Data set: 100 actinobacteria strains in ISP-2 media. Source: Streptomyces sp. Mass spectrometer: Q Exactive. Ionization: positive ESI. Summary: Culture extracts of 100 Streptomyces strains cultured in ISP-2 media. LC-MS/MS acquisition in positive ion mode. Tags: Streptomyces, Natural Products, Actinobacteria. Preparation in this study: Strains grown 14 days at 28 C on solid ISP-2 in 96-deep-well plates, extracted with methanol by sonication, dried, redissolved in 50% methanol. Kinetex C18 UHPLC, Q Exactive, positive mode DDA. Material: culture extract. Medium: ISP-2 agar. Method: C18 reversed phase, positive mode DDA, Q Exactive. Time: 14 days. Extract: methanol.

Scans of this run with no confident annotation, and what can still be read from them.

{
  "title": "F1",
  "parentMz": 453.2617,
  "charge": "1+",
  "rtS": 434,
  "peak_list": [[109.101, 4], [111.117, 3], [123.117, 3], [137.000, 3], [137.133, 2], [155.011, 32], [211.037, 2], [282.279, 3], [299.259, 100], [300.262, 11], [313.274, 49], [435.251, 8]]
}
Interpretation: Likely the lipid LPG 15:0 (C21H43O9P, [M+H-H2O]+). Confidence 0.71.
Peak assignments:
m/z 435.251 C21H40O7P+ (H2O lost)
m/z 313.274 C19H37O3+
m/z 299.259 C18H35O3+
m/z 155.011 C3H8O5P+
m/z 109.101 C8H13+

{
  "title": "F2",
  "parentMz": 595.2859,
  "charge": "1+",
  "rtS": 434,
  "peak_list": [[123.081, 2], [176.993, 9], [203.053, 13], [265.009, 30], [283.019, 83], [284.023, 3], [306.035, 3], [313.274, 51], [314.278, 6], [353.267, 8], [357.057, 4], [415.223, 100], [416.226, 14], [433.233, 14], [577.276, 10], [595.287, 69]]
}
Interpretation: Likely the lipid LPI 16:0 (C25H49O12P, [M+Na]+). Confidence 0.83.
Peak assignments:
m/z 595.287 C25H49NaO12P+ precursor
m/z 577.276 C25H47NaO11P+ (H2O lost)
m/z 433.233 C19H39NaO7P+
m/z 415.223 C19H37NaO6P+
m/z 357.057 C9H19NaO11P+
m/z 353.267 C19H38NaO4+
m/z 313.274 C19H37O3+
m/z 283.019 C6H13NaO9P+
m/z 265.009 C6H11NaO8P+
m/z 203.053 C6H12NaO6+
m/z 176.993 C3H7NaO5P+

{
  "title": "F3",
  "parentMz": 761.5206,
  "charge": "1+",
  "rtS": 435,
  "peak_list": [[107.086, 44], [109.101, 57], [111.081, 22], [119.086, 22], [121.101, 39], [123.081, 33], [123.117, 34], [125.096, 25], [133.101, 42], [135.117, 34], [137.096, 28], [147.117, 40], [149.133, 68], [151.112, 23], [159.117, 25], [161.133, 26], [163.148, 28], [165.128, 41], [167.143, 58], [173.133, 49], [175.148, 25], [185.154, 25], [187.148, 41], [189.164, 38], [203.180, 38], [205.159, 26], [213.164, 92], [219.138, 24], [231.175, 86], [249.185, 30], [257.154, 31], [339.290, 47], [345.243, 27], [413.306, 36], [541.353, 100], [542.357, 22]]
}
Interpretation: Best ion formula, uncertain: C44H73O10+. Confidence 0.84.
Possible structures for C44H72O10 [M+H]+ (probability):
Rutamycin B, CCC1C=CC=CCC(C)C(O)C(C)C(=O)C(C)C(O)C(C)C(=O)C(C)C(O)C(C)C=CC(=O)OC2CC3(CCC(C)C(CC(C)O)O3)OC(CC1)C2C, p=0.14
not listed, p=0.86
Peak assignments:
m/z 541.353 C33H49O6+
m/z 413.306 C27H41O3+
m/z 345.243 C22H33O3+
m/z 339.290 C21H39O3+
m/z 257.154 C17H21O2+
m/z 249.185 C16H25O2+
m/z 231.175 C16H23O+
m/z 219.138 C14H19O2+
m/z 213.164 C16H21+
m/z 205.159 C14H21O+
m/z 203.180 C15H23+
m/z 189.164 C14H21+
m/z 187.148 C14H19+
m/z 185.154 C11H21O2+
m/z 175.148 C13H19+
m/z 173.133 C13H17+
m/z 167.143 C11H19O+
m/z 165.128 C11H17O+
m/z 163.148 C12H19+
m/z 161.133 C12H17+
m/z 159.117 C12H15+
m/z 151.112 C10H15O+
m/z 149.133 C11H17+
m/z 147.117 C11H15+
m/z 137.096 C9H13O+
m/z 135.117 C10H15+
m/z 133.101 C10H13+
m/z 125.096 C8H13O+
m/z 123.117 C9H15+
m/z 121.101 C9H13+
m/z 119.086 C9H11+
m/z 111.081 C7H11O+
m/z 109.101 C8H13+
m/z 107.086 C8H11+

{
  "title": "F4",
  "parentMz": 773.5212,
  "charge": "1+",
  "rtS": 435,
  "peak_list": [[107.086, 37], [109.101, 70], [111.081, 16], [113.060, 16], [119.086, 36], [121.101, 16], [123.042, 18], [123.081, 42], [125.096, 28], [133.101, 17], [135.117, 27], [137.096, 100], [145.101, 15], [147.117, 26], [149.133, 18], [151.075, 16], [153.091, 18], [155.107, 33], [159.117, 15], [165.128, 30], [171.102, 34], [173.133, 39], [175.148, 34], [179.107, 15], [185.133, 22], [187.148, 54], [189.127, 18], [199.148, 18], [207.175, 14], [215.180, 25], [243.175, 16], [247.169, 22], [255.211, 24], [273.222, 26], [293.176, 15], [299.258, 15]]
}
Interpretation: Best ion formula, uncertain: C45H73O10+. Confidence 0.90.
Possible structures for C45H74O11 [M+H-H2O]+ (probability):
oligomycin A, CCC1C=CC=CCC(C)C(O)C(C)(O)C(=O)C(C)C(O)C(C)C(=O)C(C)C(O)C(C)C=CC(=O)OC2C(C)C(CC1)OC1(CCC(C)C(CC(C)O)O1)C2C, p=0.25
not listed, p=0.75
Peak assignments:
m/z 299.258 C18H35O3+
m/z 293.176 C17H25O4+
m/z 273.222 C19H29O+
m/z 255.211 C19H27+
m/z 247.169 C16H23O2+
m/z 243.175 C17H23O+
m/z 215.180 C16H23+
m/z 207.175 C14H23O+
m/z 199.148 C15H19+
m/z 189.127 C13H17O+
m/z 187.148 C14H19+
m/z 185.133 C14H17+
m/z 179.107 C11H15O2+
m/z 175.148 C13H19+
m/z 173.133 C13H17+
m/z 171.102 C9H15O3+
m/z 165.128 C11H17O+
m/z 159.117 C12H15+
m/z 155.107 C9H15O2+
m/z 153.091 C9H13O2+
m/z 151.075 C9H11O2+
m/z 149.133 C11H17+
m/z 147.117 C11H15+
m/z 145.101 C11H13+
m/z 137.096 C9H13O+
m/z 135.117 C10H15+
m/z 133.101 C10H13+
m/z 125.096 C8H13O+
m/z 121.101 C9H13+
m/z 119.086 C9H11+
m/z 113.060 C6H9O2+
m/z 111.081 C7H11O+
m/z 109.101 C8H13+
m/z 107.086 C8H11+

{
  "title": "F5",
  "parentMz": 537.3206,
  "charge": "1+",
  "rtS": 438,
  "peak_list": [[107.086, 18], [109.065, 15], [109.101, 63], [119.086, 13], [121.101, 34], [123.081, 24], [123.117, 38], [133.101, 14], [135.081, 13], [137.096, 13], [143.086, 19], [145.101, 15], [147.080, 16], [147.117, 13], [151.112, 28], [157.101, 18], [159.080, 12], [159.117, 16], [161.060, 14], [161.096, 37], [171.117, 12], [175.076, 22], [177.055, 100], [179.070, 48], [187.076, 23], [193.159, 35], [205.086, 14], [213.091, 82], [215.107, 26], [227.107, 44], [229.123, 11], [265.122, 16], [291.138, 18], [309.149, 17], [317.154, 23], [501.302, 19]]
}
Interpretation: Best ion formula, uncertain: C33H45O6+. Confidence 0.84.
Peak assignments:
m/z 501.302 C33H41O4+ (2 H2O lost)
m/z 317.154 C22H21O2+
m/z 309.149 C20H21O3+
m/z 291.138 C20H19O2+
m/z 265.122 C18H17O2+
m/z 229.123 C15H17O2+
m/z 227.107 C15H15O2+
m/z 215.107 C14H15O2+
m/z 213.091 C14H13O2+
m/z 205.086 C12H13O3+
m/z 193.159 C13H21O+
m/z 187.076 C12H11O2+
m/z 179.070 C10H11O3+
m/z 177.055 C10H9O3+
m/z 175.076 C11H11O2+
m/z 171.117 C13H15+
m/z 161.096 C11H13O+
m/z 161.060 C10H9O2+
m/z 159.117 C12H15+
m/z 159.080 C11H11O+
m/z 157.101 C12H13+
m/z 151.112 C10H15O+
m/z 147.117 C11H15+
m/z 147.080 C10H11O+
m/z 145.101 C11H13+
m/z 143.086 C11H11+
m/z 137.096 C9H13O+
m/z 135.081 C9H11O+
m/z 133.101 C10H13+
m/z 123.117 C9H15+
m/z 121.101 C9H13+
m/z 119.086 C9H11+
m/z 109.101 C8H13+
m/z 109.065 C7H9O+
m/z 107.086 C8H11+

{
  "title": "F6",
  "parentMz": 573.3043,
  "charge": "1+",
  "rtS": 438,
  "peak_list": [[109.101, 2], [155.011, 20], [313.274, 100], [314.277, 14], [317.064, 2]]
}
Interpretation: Likely the lipid LPI 16:0 (C25H49O12P, [M+H]+). Confidence 0.89.
Peak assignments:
m/z 313.274 C19H37O3+
m/z 155.011 C3H8O5P+

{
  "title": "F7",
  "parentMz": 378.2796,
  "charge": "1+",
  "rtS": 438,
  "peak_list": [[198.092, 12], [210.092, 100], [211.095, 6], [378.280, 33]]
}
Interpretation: Best ion formula, uncertain: C26H36NO+. Confidence 0.80.
Peak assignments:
m/z 378.280 C26H36NO+ precursor
m/z 210.092 C14H12NO+
m/z 198.092 C13H12NO+

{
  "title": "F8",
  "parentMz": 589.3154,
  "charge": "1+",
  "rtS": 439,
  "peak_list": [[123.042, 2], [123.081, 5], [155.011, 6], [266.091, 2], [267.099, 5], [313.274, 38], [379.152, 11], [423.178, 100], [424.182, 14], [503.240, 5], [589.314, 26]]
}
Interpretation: Best ion formula, uncertain: C34H46NaO7+. This ion alone may not settle the call. Confidence 0.75.
Peak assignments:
m/z 589.314 C34H46NaO7+ precursor
m/z 503.240 C29H36NaO6+ (C5H10O lost)
m/z 423.178 C23H28NaO6+
m/z 379.152 C21H24NaO5+
m/z 313.274 C19H37O3+
m/z 267.099 C15H16NaO3+

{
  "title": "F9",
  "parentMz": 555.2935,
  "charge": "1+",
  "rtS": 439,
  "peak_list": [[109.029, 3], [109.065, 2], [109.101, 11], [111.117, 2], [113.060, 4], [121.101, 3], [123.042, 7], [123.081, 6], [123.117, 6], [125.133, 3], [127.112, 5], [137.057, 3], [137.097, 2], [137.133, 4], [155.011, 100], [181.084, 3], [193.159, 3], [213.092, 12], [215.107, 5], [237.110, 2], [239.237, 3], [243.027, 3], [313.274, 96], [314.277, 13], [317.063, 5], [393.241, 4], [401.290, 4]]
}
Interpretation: Likely the lipid LPI 16:0 (C25H49O12P, [M+H-H2O]+). This scan alone may not settle the call. Confidence 0.76.
Peak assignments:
m/z 393.241 C19H38O6P+
m/z 317.063 C9H18O10P+
m/z 313.274 C19H37O3+
m/z 215.107 C14H15O2+
m/z 213.092 C14H13O2+
m/z 155.011 C3H8O5P+
m/z 127.112 C8H15O+
m/z 123.117 C9H15+
m/z 109.101 C8H13+

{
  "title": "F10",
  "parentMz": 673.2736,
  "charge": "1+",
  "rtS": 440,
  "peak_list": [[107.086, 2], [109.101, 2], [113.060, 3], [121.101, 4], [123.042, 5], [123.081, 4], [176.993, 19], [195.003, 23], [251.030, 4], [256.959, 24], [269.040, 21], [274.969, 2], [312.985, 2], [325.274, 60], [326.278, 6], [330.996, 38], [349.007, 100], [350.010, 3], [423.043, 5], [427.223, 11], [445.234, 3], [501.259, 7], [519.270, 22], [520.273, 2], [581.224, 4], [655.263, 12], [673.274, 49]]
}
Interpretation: Best ion formula, uncertain: C26H52NaO14P2+. Confidence 0.65.
Peak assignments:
m/z 673.274 C26H52NaO14P2+ precursor
m/z 655.263 C26H50NaO13P2+ (H2O lost)
m/z 581.224 C23H44NaO11P2+ (C3H8O3 lost)
m/z 501.259 C23H43NaO8P+
m/z 427.223 C20H37NaO6P+
m/z 423.043 C9H22NaO13P2+
m/z 325.274 C20H37O3+
m/z 269.040 C6H15NaO8P+
m/z 256.959 C3H8NaO8P2+
m/z 195.003 C3H9NaO6P+
m/z 176.993 C3H7NaO5P+
m/z 123.042 C5H8NaO2+
m/z 121.101 C9H13+

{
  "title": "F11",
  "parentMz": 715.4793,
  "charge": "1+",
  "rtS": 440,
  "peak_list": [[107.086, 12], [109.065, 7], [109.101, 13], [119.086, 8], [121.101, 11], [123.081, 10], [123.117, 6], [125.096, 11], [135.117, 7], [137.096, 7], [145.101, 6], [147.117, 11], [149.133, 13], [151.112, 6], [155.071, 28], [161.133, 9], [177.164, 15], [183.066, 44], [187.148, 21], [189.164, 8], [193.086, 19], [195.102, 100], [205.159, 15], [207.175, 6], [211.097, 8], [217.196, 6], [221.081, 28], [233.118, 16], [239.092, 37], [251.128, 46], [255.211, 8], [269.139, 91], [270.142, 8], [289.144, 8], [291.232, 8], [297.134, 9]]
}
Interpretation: Best ion formula, uncertain: C42H67O9+. This ion alone may not settle the call. Confidence 0.69.
Peak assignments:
m/z 297.134 C15H21O6+
m/z 291.232 C19H31O2+
m/z 289.144 C17H21O4+
m/z 269.139 C14H21O5+
m/z 255.211 C19H27+
m/z 251.128 C14H19O4+
m/z 239.092 C12H15O5+
m/z 233.118 C14H17O3+
m/z 221.081 C12H13O4+
m/z 217.196 C16H25+
m/z 211.097 C11H15O4+
m/z 207.175 C14H23O+
m/z 205.159 C14H21O+
m/z 195.102 C11H15O3+
m/z 193.086 C11H13O3+
m/z 189.164 C14H21+
m/z 187.148 C14H19+
m/z 183.066 C9H11O4+
m/z 177.164 C13H21+
m/z 161.133 C12H17+
m/z 155.071 C8H11O3+
m/z 151.112 C10H15O+
m/z 149.133 C11H17+
m/z 147.117 C11H15+
m/z 145.101 C11H13+
m/z 137.096 C9H13O+
m/z 135.117 C10H15+
m/z 125.096 C8H13O+
m/z 123.117 C9H15+
m/z 121.101 C9H13+
m/z 119.086 C9H11+
m/z 109.101 C8H13+
m/z 109.065 C7H9O+
m/z 107.086 C8H11+

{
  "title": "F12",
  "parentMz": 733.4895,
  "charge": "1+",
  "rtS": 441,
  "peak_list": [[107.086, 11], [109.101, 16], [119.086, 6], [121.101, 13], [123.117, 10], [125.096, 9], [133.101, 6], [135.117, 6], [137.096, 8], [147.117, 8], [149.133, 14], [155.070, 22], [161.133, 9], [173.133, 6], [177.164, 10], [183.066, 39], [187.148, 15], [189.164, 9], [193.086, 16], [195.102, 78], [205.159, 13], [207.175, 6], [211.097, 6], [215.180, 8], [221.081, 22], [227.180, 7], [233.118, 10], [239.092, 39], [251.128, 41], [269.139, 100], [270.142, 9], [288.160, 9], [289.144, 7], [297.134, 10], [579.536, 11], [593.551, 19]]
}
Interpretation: Best ion formula, uncertain: C42H69O10+. Confidence 0.72.
Peak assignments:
m/z 297.134 C15H21O6+
m/z 289.144 C17H21O4+
m/z 269.139 C14H21O5+
m/z 251.128 C14H19O4+
m/z 239.092 C12H15O5+
m/z 233.118 C14H17O3+
m/z 227.180 C17H23+
m/z 221.081 C12H13O4+
m/z 215.180 C16H23+
m/z 211.097 C11H15O4+
m/z 207.175 C14H23O+
m/z 205.159 C14H21O+
m/z 195.102 C11H15O3+
m/z 193.086 C11H13O3+
m/z 189.164 C14H21+
m/z 187.148 C14H19+
m/z 183.066 C9H11O4+
m/z 177.164 C13H21+
m/z 173.133 C13H17+
m/z 161.133 C12H17+
m/z 155.070 C8H11O3+
m/z 149.133 C11H17+
m/z 147.117 C11H15+
m/z 137.096 C9H13O+
m/z 135.117 C10H15+
m/z 133.101 C10H13+
m/z 125.096 C8H13O+
m/z 123.117 C9H15+
m/z 121.101 C9H13+
m/z 119.086 C9H11+
m/z 109.101 C8H13+
m/z 107.086 C8H11+

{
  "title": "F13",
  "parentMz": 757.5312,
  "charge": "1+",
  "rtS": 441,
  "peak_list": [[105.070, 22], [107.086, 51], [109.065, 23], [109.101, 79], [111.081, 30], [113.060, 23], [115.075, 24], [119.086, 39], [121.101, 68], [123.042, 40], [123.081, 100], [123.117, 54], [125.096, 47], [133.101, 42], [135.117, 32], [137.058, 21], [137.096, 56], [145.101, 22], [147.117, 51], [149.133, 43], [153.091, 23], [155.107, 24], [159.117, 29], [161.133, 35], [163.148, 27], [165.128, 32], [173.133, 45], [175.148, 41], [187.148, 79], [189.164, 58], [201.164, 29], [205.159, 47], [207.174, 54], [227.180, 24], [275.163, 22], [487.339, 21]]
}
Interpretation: Ranked ion formulas (unconfirmed): C38H77O14+ 0.73. If right, neutral C38H76O14, [M+H]+. Assuming C38H77O14+: peaks explained: 275.163 C17H23O3+, 227.180 C17H23+, 207.174 C14H23O+, 205.159 C14H21O+, 201.164 C15H21+, 189.164 C14H21+, 187.148 C14H19+, 175.148 C13H19+, 173.133 C13H17+, 165.128 C11H17O+, 163.148 C12H19+, 161.133 C12H17+, 159.117 C12H15+, 155.107 C9H15O2+, 153.091 C9H13O2+, 149.133 C11H17+, 147.117 C11H15+, 145.101 C11H13+, 137.096 C9H13O+, 135.117 C10H15+, 133.101 C10H13+, 125.096 C8H13O+, 123.117 C9H15+, 121.101 C9H13+, 119.086 C9H11+, 115.075 C6H11O2+, 113.060 C6H9O2+, 111.081 C7H11O+, 109.101 C8H13+, 109.065 C7H9O+, 107.086 C8H11+, 105.070 C8H9+. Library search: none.

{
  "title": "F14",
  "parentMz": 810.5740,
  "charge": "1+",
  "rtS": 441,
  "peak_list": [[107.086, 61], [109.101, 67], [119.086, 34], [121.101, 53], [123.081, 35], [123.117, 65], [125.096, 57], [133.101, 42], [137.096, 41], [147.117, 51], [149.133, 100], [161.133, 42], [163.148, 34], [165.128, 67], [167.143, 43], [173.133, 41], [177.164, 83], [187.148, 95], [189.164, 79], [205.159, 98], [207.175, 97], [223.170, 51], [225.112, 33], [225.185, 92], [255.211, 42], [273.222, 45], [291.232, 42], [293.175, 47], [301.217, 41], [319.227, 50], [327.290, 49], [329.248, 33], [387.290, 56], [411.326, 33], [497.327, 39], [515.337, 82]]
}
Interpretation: C45H80NO11+; most likely C45H76O11 as [M+NH4]+. No structure assigned. Confidence 0.89.
Peak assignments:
m/z 411.326 C28H43O2+
m/z 387.290 C25H39O3+
m/z 329.248 C22H33O2+
m/z 327.290 C20H39O3+
m/z 319.227 C20H31O3+
m/z 301.217 C20H29O2+
m/z 293.175 C17H25O4+
m/z 291.232 C19H31O2+
m/z 273.222 C19H29O+
m/z 255.211 C19H27+
m/z 225.185 C14H25O2+
m/z 225.112 C12H17O4+
m/z 223.170 C14H23O2+
m/z 207.175 C14H23O+
m/z 205.159 C14H21O+
m/z 189.164 C14H21+
m/z 187.148 C14H19+
m/z 177.164 C13H21+
m/z 173.133 C13H17+
m/z 167.143 C11H19O+
m/z 165.128 C11H17O+
m/z 163.148 C12H19+
m/z 161.133 C12H17+
m/z 149.133 C11H17+
m/z 147.117 C11H15+
m/z 137.096 C9H13O+
m/z 133.101 C10H13+
m/z 125.096 C8H13O+
m/z 123.117 C9H15+
m/z 121.101 C9H13+
m/z 119.086 C9H11+
m/z 109.101 C8H13+
m/z 107.086 C8H11+

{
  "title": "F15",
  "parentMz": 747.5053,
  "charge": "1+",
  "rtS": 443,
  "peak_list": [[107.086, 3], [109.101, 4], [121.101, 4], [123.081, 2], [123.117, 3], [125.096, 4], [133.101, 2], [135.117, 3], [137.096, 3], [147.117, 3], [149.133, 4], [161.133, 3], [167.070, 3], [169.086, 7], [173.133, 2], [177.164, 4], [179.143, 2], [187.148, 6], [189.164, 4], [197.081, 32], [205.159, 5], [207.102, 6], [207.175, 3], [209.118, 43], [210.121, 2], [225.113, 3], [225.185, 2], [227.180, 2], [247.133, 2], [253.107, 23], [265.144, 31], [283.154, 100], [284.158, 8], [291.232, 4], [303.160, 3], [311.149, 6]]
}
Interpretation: Ranked ion formulas (unconfirmed): C43H71O10+ 0.69. If right, neutral C43H70O10, [M+H]+. Assuming C43H71O10+: fragment formulas: 311.149 C16H23O6+, 283.154 C15H23O5+, 265.144 C15H21O4+, 253.107 C13H17O5+, 209.118 C12H17O3+, 207.102 C12H15O3+, 205.159 C14H21O+, 197.081 C10H13O4+, 189.164 C14H21+, 187.148 C14H19+, 169.086 C9H13O3+, 149.133 C11H17+, 121.101 C9H13+, 109.101 C8H13+. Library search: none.

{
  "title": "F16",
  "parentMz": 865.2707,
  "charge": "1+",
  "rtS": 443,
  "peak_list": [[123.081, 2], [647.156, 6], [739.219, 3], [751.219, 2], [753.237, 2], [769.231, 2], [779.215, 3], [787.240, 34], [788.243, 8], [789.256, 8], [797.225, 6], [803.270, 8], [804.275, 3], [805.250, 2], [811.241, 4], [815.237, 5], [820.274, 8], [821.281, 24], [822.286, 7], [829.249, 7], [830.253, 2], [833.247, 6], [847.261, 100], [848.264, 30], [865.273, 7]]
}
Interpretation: Neutral losses: H2O to 847.261, CO2 to 821.281. No formula scored well. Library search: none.
